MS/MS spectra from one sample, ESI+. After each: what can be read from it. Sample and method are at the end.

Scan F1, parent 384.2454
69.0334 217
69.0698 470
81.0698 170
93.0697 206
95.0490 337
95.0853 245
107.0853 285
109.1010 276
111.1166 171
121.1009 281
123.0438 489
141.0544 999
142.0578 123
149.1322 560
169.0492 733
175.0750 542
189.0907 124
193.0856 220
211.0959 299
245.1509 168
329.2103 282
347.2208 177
C21H35O6+; most likely C21H34O6 as [M+H]+. No structure assigned. What was isolated is the M+1 isotope of that ion. Retention time: 248 s.

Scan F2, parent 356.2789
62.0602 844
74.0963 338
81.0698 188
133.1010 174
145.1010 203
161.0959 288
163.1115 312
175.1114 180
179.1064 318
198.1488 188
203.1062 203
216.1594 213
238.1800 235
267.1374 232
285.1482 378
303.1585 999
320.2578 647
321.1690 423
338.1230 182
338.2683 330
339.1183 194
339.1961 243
Best ion formula, uncertain: C20H38NO4+. Retention time: 249 s.
Peak formulas, by exact mass: 62.0602 C2H8NO+; 74.0963 C4H12N+; 81.0698 C6H9+; 133.1010 C10H13+; 145.1010 C11H13+; 161.0959 C11H13O+; 163.1115 C11H15O+; 175.1114 C12H15O+; 179.1064 C11H15O2+; 198.1488 C11H20NO2+; 216.1594 C11H22NO3+; 238.1800 C14H24NO2+; 320.2578 C20H34NO2+ loss of 2 H2O; 338.2683 C20H36NO3+ loss of H2O

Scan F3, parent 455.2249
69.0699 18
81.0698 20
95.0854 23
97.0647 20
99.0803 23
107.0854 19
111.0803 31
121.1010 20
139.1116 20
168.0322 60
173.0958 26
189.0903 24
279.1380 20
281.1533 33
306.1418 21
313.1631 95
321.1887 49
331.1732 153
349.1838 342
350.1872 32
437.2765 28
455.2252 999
C22H32N4NaO5+; most likely C22H32N4O5 as [M+Na]+. No structure assigned. Retention time: 249 s.
Possible structures for C22H32N4O5 [M+Na]+ (probability): CC(C)CC1NC(=O)C(C)N(C)C(=O)CNC(=O)C(C(O)c2ccccc2)N(C)C1=O (51%); other (49%)
Peak formulas, by exact mass: 69.0699 C5H9+; 81.0698 C6H9+; 95.0854 C7H11+; 97.0647 C6H9O+; 99.0803 C6H11O+; 107.0854 C8H11+; 111.0803 C7H11O+; 139.1116 C9H15O+; 173.0958 C12H13O+; 189.0903 C12H13O2+; 279.1380 C19H19O2+; 281.1533 C19H21O2+; 306.1418 C13H21N3NaO4+; 313.1631 C15H22N4NaO2+; 321.1887 C14H26N4NaO3+; 331.1732 C15H24N4NaO3+; 349.1838 C15H26N4NaO4+; 455.2252 C22H32N4NaO5+ (precursor)

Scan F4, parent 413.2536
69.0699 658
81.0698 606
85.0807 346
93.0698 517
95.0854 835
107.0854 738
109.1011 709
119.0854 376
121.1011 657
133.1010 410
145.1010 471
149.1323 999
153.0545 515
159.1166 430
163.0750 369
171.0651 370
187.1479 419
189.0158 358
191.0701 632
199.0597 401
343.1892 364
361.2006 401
C22H37O7+; most likely C22H36O7 as [M+H]+. No structure assigned. Retention time: 250 s.
Peak formulas, by exact mass: 69.0699 C5H9+; 81.0698 C6H9+; 93.0698 C7H9+; 95.0854 C7H11+; 107.0854 C8H11+; 109.1011 C8H13+; 119.0854 C9H11+; 133.1010 C10H13+; 145.1010 C11H13+; 149.1323 C11H17+; 153.0545 C8H9O3+; 159.1166 C12H15+; 163.0750 C10H11O2+; 171.0651 C8H11O4+; 187.1479 C14H19+; 191.0701 C11H11O3+; 199.0597 C9H11O5+; 343.1892 C21H27O4+ loss of CH10O3; 361.2006 C21H29O5+ loss of CH8O2

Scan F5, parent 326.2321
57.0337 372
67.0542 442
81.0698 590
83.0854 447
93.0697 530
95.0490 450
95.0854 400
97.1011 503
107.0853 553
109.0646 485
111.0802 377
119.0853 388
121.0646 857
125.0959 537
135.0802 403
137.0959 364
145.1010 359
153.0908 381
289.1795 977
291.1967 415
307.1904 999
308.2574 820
The ion is C18H32NO4+. Retention time: 251 s.
Peak formulas, by exact mass: 57.0337 C3H5O+; 67.0542 C5H7+; 81.0698 C6H9+; 83.0854 C6H11+; 93.0697 C7H9+; 95.0490 C6H7O+; 95.0854 C7H11+; 97.1011 C7H13+; 107.0853 C8H11+; 109.0646 C7H9O+; 111.0802 C7H11O+; 119.0853 C9H11+; 121.0646 C8H9O+; 125.0959 C8H13O+; 135.0802 C9H11O+; 137.0959 C9H13O+; 145.1010 C11H13+; 153.0908 C9H13O2+

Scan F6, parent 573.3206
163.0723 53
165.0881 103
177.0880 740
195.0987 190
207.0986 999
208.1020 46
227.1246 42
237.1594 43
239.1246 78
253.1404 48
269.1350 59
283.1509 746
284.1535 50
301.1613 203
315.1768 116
Best ion formula, uncertain: C36H45O6+. Another ion of the same compound would help confirm this. Some main peaks are unassigned, so the spectrum may be mixed. Retention time: 251 s.

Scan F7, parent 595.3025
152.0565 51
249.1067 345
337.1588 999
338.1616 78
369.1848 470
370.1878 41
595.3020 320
Best ion formula, uncertain: C36H44NaO6+. Another ion of the same compound would help confirm this. Retention time: 251 s.
Peak formulas, by exact mass: 337.1588 C25H21O+; 369.1848 C26H25O2+; 595.3020 C36H44NaO6+ (precursor)

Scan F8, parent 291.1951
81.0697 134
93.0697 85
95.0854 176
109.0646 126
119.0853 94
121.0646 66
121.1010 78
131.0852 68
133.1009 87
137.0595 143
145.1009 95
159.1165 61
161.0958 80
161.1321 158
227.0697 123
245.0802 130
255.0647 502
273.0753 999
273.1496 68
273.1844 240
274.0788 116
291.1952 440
The ion is C18H27O3+. Some main peaks are unassigned, so the spectrum may be mixed. Retention time: 252 s.

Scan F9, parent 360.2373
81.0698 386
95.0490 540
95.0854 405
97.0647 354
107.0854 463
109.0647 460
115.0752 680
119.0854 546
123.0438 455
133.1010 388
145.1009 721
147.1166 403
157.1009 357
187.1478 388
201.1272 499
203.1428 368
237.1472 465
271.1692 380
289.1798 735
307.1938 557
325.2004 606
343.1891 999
Best ion formula, uncertain: C18H34NO6+. Another ion of the same compound would help confirm this. Retention time: 252 s.
Peak formulas, by exact mass: 81.0698 C6H9+; 95.0490 C6H7O+; 95.0854 C7H11+; 97.0647 C6H9O+; 107.0854 C8H11+; 109.0647 C7H9O+; 115.0752 C6H11O2+; 119.0854 C9H11+; 123.0438 C7H7O2+; 133.1010 C10H13+; 145.1009 C11H13+; 147.1166 C11H15+; 157.1009 C12H13+; 187.1478 C14H19+; 271.1692 C18H23O2+ loss of H11NO4; 289.1798 C18H25O3+ loss of H9NO3; 325.2004 C18H29O5+ loss of H2O + NH3

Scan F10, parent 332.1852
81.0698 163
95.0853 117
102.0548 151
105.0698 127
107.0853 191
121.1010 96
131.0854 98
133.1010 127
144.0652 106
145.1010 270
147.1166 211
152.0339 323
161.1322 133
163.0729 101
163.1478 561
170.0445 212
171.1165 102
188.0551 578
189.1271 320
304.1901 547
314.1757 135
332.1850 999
The ion is C19H26NO4+. Retention time: 253 s.
Peak formulas, by exact mass: 81.0698 C6H9+; 95.0853 C7H11+; 102.0548 C4H8NO2+; 105.0698 C8H9+; 107.0853 C8H11+; 131.0854 C10H11+; 133.1010 C10H13+; 144.0652 C6H10NO3+; 145.1010 C11H13+; 147.1166 C11H15+; 152.0339 C7H6NO3+; 161.1322 C12H17+; 163.1478 C12H19+; 170.0445 C7H8NO4+; 171.1165 C13H15+; 189.1271 C13H17O+; 304.1901 C18H26NO3+ loss of CO; 332.1850 C19H26NO4+ (precursor)

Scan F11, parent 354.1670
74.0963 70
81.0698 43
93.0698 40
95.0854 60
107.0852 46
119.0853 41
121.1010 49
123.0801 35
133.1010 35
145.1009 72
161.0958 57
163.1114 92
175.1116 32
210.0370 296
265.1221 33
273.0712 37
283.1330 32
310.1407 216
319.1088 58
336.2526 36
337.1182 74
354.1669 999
C19H25NNaO4+; most likely C19H25NO4 as [M+Na]+. No structure assigned. A better scan would help confirm this. Retention time: 253 s.
Peak formulas, by exact mass: 74.0963 C4H12N+; 81.0698 C6H9+; 93.0698 C7H9+; 95.0854 C7H11+; 107.0852 C8H11+; 119.0853 C9H11+; 123.0801 C8H11O+; 133.1010 C10H13+; 145.1009 C11H13+; 161.0958 C11H13O+; 163.1114 C11H15O+; 175.1116 C12H15O+; 265.1221 C18H17O2+ loss of CH8NNaO2; 283.1330 C18H19O3+ loss of CH6NNaO; 310.1407 C17H21NNaO3+ loss of C2H4O; 354.1669 C19H25NNaO4+ (precursor)

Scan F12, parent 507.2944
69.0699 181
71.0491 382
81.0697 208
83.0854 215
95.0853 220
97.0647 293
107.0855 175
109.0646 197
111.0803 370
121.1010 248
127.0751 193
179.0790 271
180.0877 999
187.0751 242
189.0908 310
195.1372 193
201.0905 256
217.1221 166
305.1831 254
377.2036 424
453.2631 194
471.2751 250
Neutral losses: 3 H2O to 453.2631. By mass alone: 127.0751 C7H11O2+, 111.0803 C7H11O+, 109.0646 C7H9O+, 107.0855 C8H11+, 97.0647 C6H9O+, 95.0853 C7H11+, 83.0854 C6H11+, 81.0697 C6H9+, 71.0491 C4H7O+, 69.0699 C5H9+. No confident formula. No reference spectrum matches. Retention time: 254 s.

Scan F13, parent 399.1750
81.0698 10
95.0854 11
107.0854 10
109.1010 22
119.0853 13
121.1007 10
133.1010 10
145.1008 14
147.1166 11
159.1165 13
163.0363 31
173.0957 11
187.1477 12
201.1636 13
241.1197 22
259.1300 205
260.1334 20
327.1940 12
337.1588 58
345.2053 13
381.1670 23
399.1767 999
By mass alone: 159.1165 C12H15+, 147.1166 C11H15+, 145.1008 C11H13+, 119.0853 C9H11+, 109.1010 C8H13+, 107.0854 C8H11+, 95.0854 C7H11+, 81.0698 C6H9+. No confident formula. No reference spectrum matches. Retention time: 254 s.

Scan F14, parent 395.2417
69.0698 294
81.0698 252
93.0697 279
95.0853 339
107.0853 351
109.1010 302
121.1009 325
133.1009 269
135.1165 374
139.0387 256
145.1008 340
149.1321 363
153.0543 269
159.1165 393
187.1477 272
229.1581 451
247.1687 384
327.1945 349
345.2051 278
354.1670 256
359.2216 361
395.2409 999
C22H35O6+; most likely C22H34O6 as [M+H]+. No structure assigned. Retention time: 254 s.
Peak formulas, by exact mass: 69.0698 C5H9+; 81.0698 C6H9+; 93.0697 C7H9+; 95.0853 C7H11+; 107.0853 C8H11+; 109.1010 C8H13+; 133.1009 C10H13+; 135.1165 C10H15+; 139.0387 C7H7O3+; 145.1008 C11H13+; 149.1321 C11H17+; 153.0543 C8H9O3+; 159.1165 C12H15+; 187.1477 C14H19+; 229.1581 C16H21O+; 247.1687 C16H23O2+; 327.1945 C21H27O3+ loss of CH8O3; 345.2051 C21H29O4+ loss of CH6O2; 359.2216 C22H31O4+ loss of 2 H2O; 395.2409 C22H35O6+ (precursor)

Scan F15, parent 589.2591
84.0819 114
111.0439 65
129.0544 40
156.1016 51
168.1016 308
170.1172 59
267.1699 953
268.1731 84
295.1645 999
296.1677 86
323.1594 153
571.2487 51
By mass alone: 170.1172 C9H16NO2+, 156.1016 C8H14NO2+, 111.0439 C6H7O2+. No confident formula. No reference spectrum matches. Retention time: 255 s.

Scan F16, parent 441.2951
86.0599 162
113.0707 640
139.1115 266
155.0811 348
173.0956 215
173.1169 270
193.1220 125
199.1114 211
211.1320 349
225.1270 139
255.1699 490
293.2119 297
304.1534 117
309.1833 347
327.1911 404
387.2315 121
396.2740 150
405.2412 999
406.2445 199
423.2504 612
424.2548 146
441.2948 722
Neutral losses: CH3NO to 396.2740. By mass alone: 173.1169 C9H17O3+, 155.0811 C7H11N2O2+, 139.1115 C9H15O+, 113.0707 C5H9N2O+, 86.0599 C4H8NO+. No confident formula. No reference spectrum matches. Retention time: 256 s.

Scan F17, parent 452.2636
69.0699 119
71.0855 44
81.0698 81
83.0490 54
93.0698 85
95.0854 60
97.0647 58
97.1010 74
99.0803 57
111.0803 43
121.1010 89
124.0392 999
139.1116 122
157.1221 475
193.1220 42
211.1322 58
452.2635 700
Candidate ion formulas, none certain: C24H38NO7+ (100% of fragment height). Assuming C24H38NO7+: peaks explained: 211.1322 C12H19O3+, 193.1220 C12H17O2+, 157.1221 C9H17O2+, 139.1116 C9H15O+, 111.0803 C7H11O+, 99.0803 C6H11O+, 97.1010 C7H13+, 97.0647 C6H9O+, 95.0854 C7H11+, 93.0698 C7H9+, 83.0490 C5H7O+, 81.0698 C6H9+, 71.0855 C5H11+, 69.0699 C5H9+. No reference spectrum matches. Retention time: 256 s.

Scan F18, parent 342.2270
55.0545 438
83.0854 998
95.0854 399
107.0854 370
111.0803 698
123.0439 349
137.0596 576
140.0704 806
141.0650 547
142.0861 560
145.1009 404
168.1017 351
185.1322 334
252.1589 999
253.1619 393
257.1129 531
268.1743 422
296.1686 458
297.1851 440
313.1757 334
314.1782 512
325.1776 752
Best ion formula, uncertain: C18H32NO5+. Retention time: 256 s.
Possible structures for C18H28O5 [M+NH4]+ (probability): Hymeglusin, CC(=CC(=O)O)C=C(C)CC(C)CCCCC1OC(=O)C1CO (14%); other (86%)
Peak formulas, by exact mass: 55.0545 C4H7+; 83.0854 C6H11+; 95.0854 C7H11+; 107.0854 C8H11+; 111.0803 C7H11O+; 123.0439 C7H7O2+; 137.0596 C8H9O2+; 140.0704 C7H10NO2+; 142.0861 C7H12NO2+; 145.1009 C11H13+; 168.1017 C9H14NO2+; 185.1322 C14H17+; 252.1589 C14H22NO3+ loss of C4H10O2

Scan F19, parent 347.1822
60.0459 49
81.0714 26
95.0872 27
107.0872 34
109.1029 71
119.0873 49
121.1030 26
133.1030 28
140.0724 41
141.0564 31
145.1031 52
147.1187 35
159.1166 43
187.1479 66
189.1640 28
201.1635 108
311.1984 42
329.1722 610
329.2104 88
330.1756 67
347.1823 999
Best ion formula, uncertain: C18H28NaO5+. Another ion of the same compound would help confirm this. Retention time: 257 s.
Peak formulas, by exact mass: 159.1166 C12H15+; 187.1479 C14H19+; 189.1640 C14H21+; 201.1635 C15H21+; 329.1722 C18H26NaO4+ loss of H2O; 347.1823 C18H28NaO5+ (precursor)

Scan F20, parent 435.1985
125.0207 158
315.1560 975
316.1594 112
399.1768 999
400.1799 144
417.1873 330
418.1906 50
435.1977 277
C21H32NaO8+; most likely C21H32O8 as [M+Na]+. No structure assigned. Retention time: 259 s.
Peak formulas, by exact mass: 125.0207 C4H6NaO3+; 315.1560 C17H24NaO4+; 417.1873 C21H30NaO7+ loss of H2O; 435.1977 C21H32NaO8+ (precursor)

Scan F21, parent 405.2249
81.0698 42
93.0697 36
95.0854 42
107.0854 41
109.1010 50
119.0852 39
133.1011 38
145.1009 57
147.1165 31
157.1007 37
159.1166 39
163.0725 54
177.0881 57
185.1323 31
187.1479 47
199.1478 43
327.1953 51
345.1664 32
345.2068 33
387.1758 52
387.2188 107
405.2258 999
Best ion formula, uncertain: C23H33O6+. A better scan would help confirm this. Retention time: 260 s.
Peak formulas, by exact mass: 81.0698 C6H9+; 93.0697 C7H9+; 95.0854 C7H11+; 107.0854 C8H11+; 109.1010 C8H13+; 119.0852 C9H11+; 133.1011 C10H13+; 145.1009 C11H13+; 147.1165 C11H15+; 157.1007 C12H13+; 159.1166 C12H15+; 185.1323 C14H17+; 187.1479 C14H19+; 199.1478 C15H19+; 327.1953 C21H27O3+ loss of C2H6O3; 405.2258 C23H33O6+ (precursor)

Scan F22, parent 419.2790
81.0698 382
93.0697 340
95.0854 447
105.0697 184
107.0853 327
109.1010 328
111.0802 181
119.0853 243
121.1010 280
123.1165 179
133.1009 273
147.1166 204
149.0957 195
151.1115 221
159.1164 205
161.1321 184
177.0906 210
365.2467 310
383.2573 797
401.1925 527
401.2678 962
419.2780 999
C25H39O5+; most likely C25H38O5 as [M+H]+. No structure assigned. Retention time: 261 s.
Peak formulas, by exact mass: 81.0698 C6H9+; 93.0697 C7H9+; 95.0854 C7H11+; 105.0697 C8H9+; 107.0853 C8H11+; 109.1010 C8H13+; 111.0802 C7H11O+; 119.0853 C9H11+; 123.1165 C9H15+; 133.1009 C10H13+; 147.1166 C11H15+; 149.0957 C10H13O+; 151.1115 C10H15O+; 159.1164 C12H15+; 161.1321 C12H17+; 177.0906 C11H13O2+; 365.2467 C25H33O2+ loss of 3 H2O; 383.2573 C25H35O3+ loss of 2 H2O; 401.2678 C25H37O4+ loss of H2O; 419.2780 C25H39O5+ (precursor)

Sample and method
Source: Alternaria
Instrument: Q Exactive
Study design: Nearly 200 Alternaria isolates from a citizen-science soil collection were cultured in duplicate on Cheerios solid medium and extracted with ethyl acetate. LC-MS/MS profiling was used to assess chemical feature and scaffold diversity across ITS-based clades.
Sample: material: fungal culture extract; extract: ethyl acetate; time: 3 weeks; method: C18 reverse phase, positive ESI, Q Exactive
Data set: Chemical and Genetic Fungal Diversity
